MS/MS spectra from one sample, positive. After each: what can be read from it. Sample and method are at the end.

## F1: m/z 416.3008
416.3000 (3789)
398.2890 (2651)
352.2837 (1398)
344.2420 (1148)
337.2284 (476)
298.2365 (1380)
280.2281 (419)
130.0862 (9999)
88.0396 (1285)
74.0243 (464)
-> Likely formula C22H41NO6 ([M+H]+, ion C22H42NO6+). Class: Carboxylic acids and derivatives. (p = 0.77). Elutes at 6.4 min.
Peaks: m/z 416.3000 C22H42NO6+ (precursor); m/z 352.2837 C21H38NO3+ (loss of CH2O2 + H2O); m/z 280.2281 C17H30NO2+ (loss of C5H12O4); m/z 130.0862 C6H12NO2+; m/z 88.0396 C3H6NO2+; m/z 74.0243 C2H4NO2+

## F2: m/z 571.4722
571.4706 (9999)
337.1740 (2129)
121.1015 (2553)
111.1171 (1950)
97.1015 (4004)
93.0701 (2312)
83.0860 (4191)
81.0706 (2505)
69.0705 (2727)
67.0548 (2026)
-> Best ion formula, uncertain: C37H63O4+. Elutes at 6.8 min.
Peaks: m/z 571.4706 C37H63O4+ (precursor); m/z 121.1015 C9H13+; m/z 111.1171 C8H15+; m/z 97.1015 C7H13+; m/z 93.0701 C7H9+; m/z 83.0860 C6H11+; m/z 81.0706 C6H9+; m/z 69.0705 C5H9+; m/z 67.0548 C5H7+

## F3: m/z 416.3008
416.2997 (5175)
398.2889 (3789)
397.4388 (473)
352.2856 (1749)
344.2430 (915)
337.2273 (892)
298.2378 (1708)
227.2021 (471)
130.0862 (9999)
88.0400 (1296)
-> Likely formula C22H41NO6 ([M+H]+, ion C22H42NO6+). Class: Carboxylic acids and derivatives. (p = 0.76). Elutes at 6.2 min.
Peaks: m/z 416.2997 C22H42NO6+ (precursor); m/z 352.2856 C21H38NO3+ (loss of CH2O2 + H2O); m/z 344.2430 C18H34NO5+ (loss of C4H8O); m/z 298.2378 C17H32NO3+ (loss of C5H10O3); m/z 130.0862 C6H12NO2+; m/z 88.0400 C3H6NO2+

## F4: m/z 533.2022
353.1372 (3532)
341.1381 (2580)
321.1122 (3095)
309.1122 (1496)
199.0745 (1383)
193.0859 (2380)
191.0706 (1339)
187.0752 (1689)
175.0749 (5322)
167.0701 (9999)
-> [M+H-H2O]+ of C27H34O12; a weak lead is COc1cc(C2Oc3c(OC)cc(C=CCO)cc3C2COC2OC(CO)C(O)C(O)C2O)cc(OC)c1O or something close to it. Class: 2-arylbenzofuran flavonoids. (p = 0.52). Elutes at 6.6 min.
Peaks: m/z 341.1381 C20H21O5+ (loss of C7H12O6); m/z 321.1122 C20H17O4+; m/z 309.1122 C19H17O4+; m/z 199.0745 C13H11O2+; m/z 193.0859 C11H13O3+; m/z 191.0706 C11H11O3+; m/z 187.0752 C12H11O2+; m/z 175.0749 C11H11O2+; m/z 167.0701 C9H11O3+

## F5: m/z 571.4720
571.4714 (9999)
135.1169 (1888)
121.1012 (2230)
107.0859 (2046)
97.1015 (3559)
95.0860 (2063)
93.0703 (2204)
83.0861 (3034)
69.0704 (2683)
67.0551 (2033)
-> Best ion formula, uncertain: C37H63O4+. Elutes at 6.9 min.
Peaks: m/z 571.4714 C37H63O4+ (precursor); m/z 135.1169 C10H15+; m/z 121.1012 C9H13+; m/z 107.0859 C8H11+; m/z 97.1015 C7H13+; m/z 95.0860 C7H11+; m/z 93.0703 C7H9+; m/z 83.0861 C6H11+; m/z 69.0704 C5H9+; m/z 67.0551 C5H7+

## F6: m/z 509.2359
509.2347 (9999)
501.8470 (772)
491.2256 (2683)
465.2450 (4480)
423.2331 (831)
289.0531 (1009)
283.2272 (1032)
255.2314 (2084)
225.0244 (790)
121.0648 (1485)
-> Likely formula C24H38O10 ([M+Na]+, ion C24H38NaO10+). This scan alone may not settle the call. (p = 0.71). Elutes at 6.2 min.
Peaks: m/z 509.2347 C24H38NaO10+ (precursor); m/z 491.2256 C24H36NaO9+ (loss of H2O); m/z 465.2450 C23H38NaO8+ (loss of CO2); m/z 289.0531 C9H14NaO9+; m/z 283.2272 C17H31O3+; m/z 255.2314 C16H31O2+; m/z 225.0244 C6H9O9+; m/z 121.0648 C8H9O+

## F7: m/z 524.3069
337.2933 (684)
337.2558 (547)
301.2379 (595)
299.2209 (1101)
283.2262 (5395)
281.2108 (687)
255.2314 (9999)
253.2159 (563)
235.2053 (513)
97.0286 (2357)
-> Tentative formulas, best first: C24H46NO11+, score 0.70. The first would be C24H42O11 as [M+NH4]+. Under C24H46NO11+: peaks explained: 301.2379 C17H33O4+, 299.2209 C17H31O4+, 283.2262 C17H31O3+, 281.2108 C17H29O3+, 255.2314 C16H31O2+, 253.2159 C16H29O2+, 235.2053 C16H27O+, 97.0286 C5H5O2+. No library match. Elutes at 6.5 min.

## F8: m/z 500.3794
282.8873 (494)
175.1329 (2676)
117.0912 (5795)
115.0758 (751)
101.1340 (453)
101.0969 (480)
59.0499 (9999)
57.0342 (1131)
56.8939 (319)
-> Likely PPG (8), CC(O)COC(C)COC(C)COC(C)COC(C)COC(C)COC(C)COC(C)CO (C24H50O9, [M+NH4]+). Class: Organooxygen compounds. (p = 0.72). Elutes at 6.7 min.
Peaks: m/z 175.1329 C9H19O3+; m/z 117.0912 C6H13O2+; m/z 115.0758 C6H11O2+; m/z 101.0969 C6H13O+; m/z 59.0499 C3H7O+; m/z 57.0342 C3H5O+
Ranked candidates for C24H50O9 [M+NH4]+: PPG (8), CC(O)COC(C)COC(C)COC(C)COC(C)COC(C)COC(C)COC(C)CO (72%); CC(O)COC(C)COC(C)COC(C)COCC(C)OCC(C)OCC(C)OCC(C)O (6%); not listed (22%)

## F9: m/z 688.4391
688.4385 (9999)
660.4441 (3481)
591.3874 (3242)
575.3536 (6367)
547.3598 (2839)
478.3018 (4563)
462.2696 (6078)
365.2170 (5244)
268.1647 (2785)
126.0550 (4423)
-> Likely formula C35H57N7O7 ([M+H]+, ion C35H58N7O7+). Class: Carboxylic acids and derivatives. (p = 1.00). Elutes at 6.3 min.
Peaks: m/z 688.4385 C35H58N7O7+ (precursor); m/z 660.4441 C34H58N7O6+ (loss of CO); m/z 591.3874 C30H51N6O6+ (loss of C5H7NO); m/z 547.3598 C28H47N6O5+ (loss of C7H11NO2); m/z 478.3018 C24H40N5O5+; m/z 365.2170 C16H27N7O3+•; m/z 126.0550 C6H8NO2+

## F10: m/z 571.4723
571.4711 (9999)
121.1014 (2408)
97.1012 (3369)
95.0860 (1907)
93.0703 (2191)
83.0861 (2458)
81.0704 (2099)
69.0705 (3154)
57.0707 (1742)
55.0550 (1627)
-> Best ion formula, uncertain: C37H63O4+. Elutes at 7.0 min.
Peaks: m/z 571.4711 C37H63O4+ (precursor); m/z 121.1014 C9H13+; m/z 97.1012 C7H13+; m/z 95.0860 C7H11+; m/z 93.0703 C7H9+; m/z 83.0861 C6H11+; m/z 81.0704 C6H9+; m/z 69.0705 C5H9+; m/z 57.0707 C4H9+; m/z 55.0550 C4H7+

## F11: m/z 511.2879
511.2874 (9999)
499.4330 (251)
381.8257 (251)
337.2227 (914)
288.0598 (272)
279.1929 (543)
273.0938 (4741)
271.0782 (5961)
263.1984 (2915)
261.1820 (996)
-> Tentative formulas, best first: C25H44NaO9+, score 0.57. The first would be C25H44O9 as [M+Na]+. Under C25H44NaO9+: assigned ions: 337.2227 C16H33O7+, 279.1929 C15H28NaO3+, 273.0938 C10H18NaO7+, 271.0782 C10H16NaO7+, 263.1984 C15H28NaO2+, 261.1820 C15H26NaO2+. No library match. Elutes at 6.2 min.

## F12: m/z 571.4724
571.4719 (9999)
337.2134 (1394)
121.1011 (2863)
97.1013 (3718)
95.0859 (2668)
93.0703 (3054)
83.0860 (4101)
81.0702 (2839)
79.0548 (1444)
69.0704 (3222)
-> Best ion formula, uncertain: C37H63O4+. Elutes at 7.0 min.
Peaks: m/z 571.4719 C37H63O4+ (precursor); m/z 121.1011 C9H13+; m/z 97.1013 C7H13+; m/z 95.0859 C7H11+; m/z 93.0703 C7H9+; m/z 83.0860 C6H11+; m/z 81.0702 C6H9+; m/z 79.0548 C6H7+; m/z 69.0704 C5H9+

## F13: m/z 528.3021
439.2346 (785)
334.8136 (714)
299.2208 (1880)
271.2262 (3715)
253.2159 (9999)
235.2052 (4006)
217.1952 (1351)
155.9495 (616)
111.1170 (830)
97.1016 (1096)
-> Fragments with one fitting formula: 111.1170 C8H15+, 97.1016 C7H13+. Formula: undetermined. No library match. Elutes at 6.4 min.

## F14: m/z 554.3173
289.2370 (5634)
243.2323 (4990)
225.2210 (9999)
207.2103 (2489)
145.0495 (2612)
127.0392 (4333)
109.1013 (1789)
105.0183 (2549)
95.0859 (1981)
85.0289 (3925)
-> Best ion formula, uncertain: C25H48NO12+. (p = 0.51). Elutes at 6.5 min.
Peaks: m/z 289.2370 C16H33O4+; m/z 243.2323 C15H31O2+; m/z 225.2210 C15H29O+; m/z 207.2103 C15H27+; m/z 145.0495 C6H9O4+; m/z 127.0392 C6H7O3+; m/z 109.1013 C8H13+; m/z 105.0183 C3H5O4+; m/z 95.0859 C7H11+; m/z 85.0289 C4H5O2+

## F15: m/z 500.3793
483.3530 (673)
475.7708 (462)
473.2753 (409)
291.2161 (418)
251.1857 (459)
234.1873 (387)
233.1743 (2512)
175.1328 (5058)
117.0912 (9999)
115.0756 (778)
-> Likely PPG (8), CC(O)COC(C)COC(C)COC(C)COC(C)COC(C)COC(C)COC(C)CO (C24H50O9, [M+NH4]+). Class: Organooxygen compounds. (p = 0.76). Elutes at 6.7 min.
Peaks: m/z 483.3530 C24H51O9+ (loss of NH3); m/z 251.1857 C12H27O5+; m/z 233.1743 C12H25O4+; m/z 175.1328 C9H19O3+; m/z 117.0912 C6H13O2+; m/z 115.0756 C6H11O2+
Ranked candidates for C24H50O9 [M+NH4]+: PPG (8), CC(O)COC(C)COC(C)COC(C)COC(C)COC(C)COC(C)COC(C)CO (76%); OCCCOCCCOCCCOCCCOCCCOCCCOCCCOCCCO (5%); CC(O)COC(C)COC(C)COC(C)COCC(C)OCC(C)OCC(C)OCC(C)O (4%); not listed (15%)

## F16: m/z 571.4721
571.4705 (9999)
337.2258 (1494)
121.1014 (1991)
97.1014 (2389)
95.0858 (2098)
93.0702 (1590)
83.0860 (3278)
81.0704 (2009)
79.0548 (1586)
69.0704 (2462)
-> Best ion formula, uncertain: C37H63O4+. Elutes at 6.8 min.
Peaks: m/z 571.4705 C37H63O4+ (precursor); m/z 121.1014 C9H13+; m/z 97.1014 C7H13+; m/z 95.0858 C7H11+; m/z 93.0702 C7H9+; m/z 83.0860 C6H11+; m/z 81.0704 C6H9+; m/z 79.0548 C6H7+; m/z 69.0704 C5H9+

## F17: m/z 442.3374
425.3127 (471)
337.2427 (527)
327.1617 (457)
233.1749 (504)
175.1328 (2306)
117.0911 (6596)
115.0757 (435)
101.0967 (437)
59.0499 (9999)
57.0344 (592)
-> Likely PPG (7), CC(O)COC(C)COC(C)COC(C)COC(C)COC(C)COC(C)CO (C21H44O8, [M+NH4]+). Class: Organooxygen compounds. (p = 0.86). Elutes at 6.2 min.
Peaks: m/z 233.1749 C12H25O4+; m/z 175.1328 C9H19O3+; m/z 117.0911 C6H13O2+; m/z 115.0757 C6H11O2+; m/z 101.0967 C6H13O+; m/z 59.0499 C3H7O+; m/z 57.0344 C3H5O+
Ranked candidates for C21H44O8 [M+NH4]+: PPG (7), CC(O)COC(C)COC(C)COC(C)COC(C)COC(C)COC(C)CO (86%); CC(O)COCC(C)OCC(C)OCC(C)OCC(C)OCC(C)OCC(C)O (3%); not listed (11%)

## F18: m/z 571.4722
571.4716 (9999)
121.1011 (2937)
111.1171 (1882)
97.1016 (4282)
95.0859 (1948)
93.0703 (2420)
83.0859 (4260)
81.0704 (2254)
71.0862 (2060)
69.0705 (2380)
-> Best ion formula, uncertain: C37H63O4+. Elutes at 6.9 min.
Peaks: m/z 571.4716 C37H63O4+ (precursor); m/z 121.1011 C9H13+; m/z 111.1171 C8H15+; m/z 97.1016 C7H13+; m/z 95.0859 C7H11+; m/z 93.0703 C7H9+; m/z 83.0859 C6H11+; m/z 81.0704 C6H9+; m/z 71.0862 C5H11+; m/z 69.0705 C5H9+

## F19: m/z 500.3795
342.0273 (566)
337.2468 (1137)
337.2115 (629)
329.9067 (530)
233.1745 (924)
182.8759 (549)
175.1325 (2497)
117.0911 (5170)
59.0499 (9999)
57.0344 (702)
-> Likely PPG (8), CC(O)COC(C)COC(C)COC(C)COC(C)COC(C)COC(C)COC(C)CO (C24H50O9, [M+NH4]+). Class: Organooxygen compounds. (p = 0.71). Elutes at 6.7 min.
Peaks: m/z 233.1745 C12H25O4+; m/z 175.1325 C9H19O3+; m/z 117.0911 C6H13O2+; m/z 59.0499 C3H7O+; m/z 57.0344 C3H5O+
Ranked candidates for C24H50O9 [M+NH4]+: PPG (8), CC(O)COC(C)COC(C)COC(C)COC(C)COC(C)COC(C)COC(C)CO (71%); CC(O)COC(C)COC(C)COC(C)COCC(C)OCC(C)OCC(C)OCC(C)O (6%); not listed (23%)

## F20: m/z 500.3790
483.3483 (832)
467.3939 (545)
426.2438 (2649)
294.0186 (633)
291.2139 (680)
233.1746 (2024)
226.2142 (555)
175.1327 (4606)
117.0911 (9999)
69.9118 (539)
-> Tentatively PPG (8), CC(O)COC(C)COC(C)COC(C)COC(C)COC(C)COC(C)COC(C)CO (C24H50O9, [M+NH4]+). Class: Organooxygen compounds. This scan alone may not settle the call. (p = 0.67). Elutes at 6.6 min.
Peaks: m/z 233.1746 C12H25O4+; m/z 175.1327 C9H19O3+; m/z 117.0911 C6H13O2+
Ranked candidates for C24H50O9 [M+NH4]+: PPG (8), CC(O)COC(C)COC(C)COC(C)COC(C)COC(C)COC(C)COC(C)CO (67%); CC(O)COC(C)COC(C)COC(C)COCC(C)OCC(C)OCC(C)OCC(C)O (5%); not listed (28%)

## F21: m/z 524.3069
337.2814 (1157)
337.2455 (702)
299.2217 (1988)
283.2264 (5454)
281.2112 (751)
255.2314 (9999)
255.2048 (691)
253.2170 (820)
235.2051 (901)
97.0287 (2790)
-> Tentative formulas, best first: C24H46NO11+, score 0.56. The first would be C24H42O11 as [M+NH4]+. Under C24H46NO11+: fragments: 299.2217 C17H31O4+, 283.2264 C17H31O3+, 281.2112 C17H29O3+, 255.2314 C16H31O2+, 253.2170 C16H29O2+, 235.2051 C16H27O+, 97.0287 C5H5O2+. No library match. Elutes at 6.5 min.

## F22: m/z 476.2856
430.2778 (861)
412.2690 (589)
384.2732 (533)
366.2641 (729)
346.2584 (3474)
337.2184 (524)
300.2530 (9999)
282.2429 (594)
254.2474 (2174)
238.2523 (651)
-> Likely formula C23H41NO9 ([M+H]+, ion C23H42NO9+). Class: Carboxylic acids and derivatives. (p = 0.86). Elutes at 6.7 min.
Peaks: m/z 412.2690 C22H38NO6+ (loss of CH2O2 + H2O); m/z 366.2641 C21H36NO4+ (loss of C2H6O5); m/z 346.2584 C18H36NO5+ (loss of C5H6O4); m/z 300.2530 C17H34NO3+ (loss of C6H8O6); m/z 282.2429 C17H32NO2+ (loss of C6H10O7); m/z 254.2474 C16H32NO+; m/z 238.2523 C16H32N+

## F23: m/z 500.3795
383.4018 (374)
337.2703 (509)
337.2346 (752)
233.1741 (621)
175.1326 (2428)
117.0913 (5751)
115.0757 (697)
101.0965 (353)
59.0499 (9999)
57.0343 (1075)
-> Likely PPG (8), CC(O)COC(C)COC(C)COC(C)COC(C)COC(C)COC(C)COC(C)CO (C24H50O9, [M+NH4]+). Class: Organooxygen compounds. (p = 0.72). Elutes at 6.7 min.
Peaks: m/z 233.1741 C12H25O4+; m/z 175.1326 C9H19O3+; m/z 117.0913 C6H13O2+; m/z 115.0757 C6H11O2+; m/z 59.0499 C3H7O+; m/z 57.0343 C3H5O+
Ranked candidates for C24H50O9 [M+NH4]+: PPG (8), CC(O)COC(C)COC(C)COC(C)COC(C)COC(C)COC(C)COC(C)CO (72%); CC(O)COC(C)COC(C)COC(C)COCC(C)OCC(C)OCC(C)OCC(C)O (6%); not listed (22%)

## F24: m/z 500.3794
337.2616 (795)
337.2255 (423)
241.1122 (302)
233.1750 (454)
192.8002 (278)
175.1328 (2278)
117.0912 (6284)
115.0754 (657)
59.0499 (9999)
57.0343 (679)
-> Likely PPG (8), CC(O)COC(C)COC(C)COC(C)COC(C)COC(C)COC(C)COC(C)CO (C24H50O9, [M+NH4]+). Class: Organooxygen compounds. (p = 0.72). Elutes at 6.7 min.
Peaks: m/z 233.1750 C12H25O4+; m/z 175.1328 C9H19O3+; m/z 117.0912 C6H13O2+; m/z 115.0754 C6H11O2+; m/z 59.0499 C3H7O+; m/z 57.0343 C3H5O+
Ranked candidates for C24H50O9 [M+NH4]+: PPG (8), CC(O)COC(C)COC(C)COC(C)COC(C)COC(C)COC(C)COC(C)CO (72%); CC(O)COC(C)COC(C)COC(C)COCC(C)OCC(C)OCC(C)OCC(C)O (6%); not listed (22%)

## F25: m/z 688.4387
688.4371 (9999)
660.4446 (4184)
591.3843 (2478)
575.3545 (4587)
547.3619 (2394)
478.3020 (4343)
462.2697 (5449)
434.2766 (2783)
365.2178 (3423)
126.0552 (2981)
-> Likely formula C35H57N7O7 ([M+H]+, ion C35H58N7O7+). Class: Carboxylic acids and derivatives. (p = 0.99). Elutes at 6.2 min.
Peaks: m/z 688.4371 C35H58N7O7+ (precursor); m/z 660.4446 C34H58N7O6+ (loss of CO); m/z 575.3545 C29H47N6O6+ (loss of C6H11NO); m/z 478.3020 C24H40N5O5+; m/z 434.2766 C22H36N5O4+; m/z 365.2178 C18H29N4O4+; m/z 126.0552 C6H8NO2+

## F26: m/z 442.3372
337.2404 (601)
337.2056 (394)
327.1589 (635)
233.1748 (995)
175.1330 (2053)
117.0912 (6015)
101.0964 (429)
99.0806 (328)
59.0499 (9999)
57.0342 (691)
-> Likely PPG (7), CC(O)COC(C)COC(C)COC(C)COC(C)COC(C)COC(C)CO (C21H44O8, [M+NH4]+). Class: Organooxygen compounds. (p = 0.86). Elutes at 6.2 min.
Peaks: m/z 233.1748 C12H25O4+; m/z 175.1330 C9H19O3+; m/z 117.0912 C6H13O2+; m/z 101.0964 C6H13O+; m/z 59.0499 C3H7O+; m/z 57.0342 C3H5O+
Ranked candidates for C21H44O8 [M+NH4]+: PPG (7), CC(O)COC(C)COC(C)COC(C)COC(C)COC(C)COC(C)CO (86%); CC(O)COCC(C)OCC(C)OCC(C)OCC(C)OCC(C)OCC(C)O (3%); not listed (11%)

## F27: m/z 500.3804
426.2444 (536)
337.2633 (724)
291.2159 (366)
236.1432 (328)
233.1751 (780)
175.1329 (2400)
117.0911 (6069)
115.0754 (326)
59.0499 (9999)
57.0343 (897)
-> Likely PPG (8), CC(O)COC(C)COC(C)COC(C)COC(C)COC(C)COC(C)COC(C)CO (C24H50O9, [M+NH4]+). Class: Organooxygen compounds. (p = 0.71). Elutes at 6.6 min.
Peaks: m/z 233.1751 C12H25O4+; m/z 175.1329 C9H19O3+; m/z 117.0911 C6H13O2+; m/z 59.0499 C3H7O+; m/z 57.0343 C3H5O+
Ranked candidates for C24H50O9 [M+NH4]+: PPG (8), CC(O)COC(C)COC(C)COC(C)COC(C)COC(C)COC(C)COC(C)CO (71%); CC(O)COC(C)COC(C)COC(C)COCC(C)OCC(C)OCC(C)OCC(C)O (6%); not listed (23%)

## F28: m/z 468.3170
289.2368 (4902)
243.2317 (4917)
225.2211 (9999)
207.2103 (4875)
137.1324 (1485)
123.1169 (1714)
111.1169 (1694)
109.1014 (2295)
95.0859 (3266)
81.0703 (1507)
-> Tentative formulas, best first: C22H46NO9+, score 0.63. The first would be C22H42O9 as [M+NH4]+. Under C22H46NO9+: assigned ions: 289.2368 C16H33O4+, 243.2317 C15H31O2+, 225.2211 C15H29O+, 207.2103 C15H27+, 137.1324 C10H17+, 123.1169 C9H15+, 111.1169 C8H15+, 109.1014 C8H13+, 95.0859 C7H11+, 81.0703 C6H9+. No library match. Elutes at 6.3 min.

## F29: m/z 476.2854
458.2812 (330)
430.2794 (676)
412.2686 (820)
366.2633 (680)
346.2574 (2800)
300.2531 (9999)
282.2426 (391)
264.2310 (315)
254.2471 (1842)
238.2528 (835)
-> Likely formula C23H41NO9 ([M+H]+, ion C23H42NO9+). Class: Carboxylic acids and derivatives. (p = 0.86). Elutes at 6.8 min.
Peaks: m/z 430.2794 C22H40NO7+ (loss of CH2O2); m/z 412.2686 C22H38NO6+ (loss of CH2O2 + H2O); m/z 366.2633 C21H36NO4+ (loss of C2H6O5); m/z 300.2531 C17H34NO3+ (loss of C6H8O6); m/z 254.2471 C16H32NO+; m/z 238.2528 C16H32N+

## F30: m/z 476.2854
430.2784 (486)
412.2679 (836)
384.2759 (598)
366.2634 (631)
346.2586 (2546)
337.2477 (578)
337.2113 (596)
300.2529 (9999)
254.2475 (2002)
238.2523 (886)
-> Likely formula C23H41NO9 ([M+H]+, ion C23H42NO9+). Class: Carboxylic acids and derivatives. (p = 0.86). Elutes at 6.8 min.
Peaks: m/z 366.2634 C21H36NO4+ (loss of C2H6O5); m/z 346.2586 C18H36NO5+ (loss of C5H6O4); m/z 300.2529 C17H34NO3+ (loss of C6H8O6); m/z 254.2475 C16H32NO+; m/z 238.2523 C16H32N+

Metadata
Organism: Rotheca myricoides
Acquired on: Orbitrap Fusion
Material: stem
Setting: botanical garden, adult live plants
Title: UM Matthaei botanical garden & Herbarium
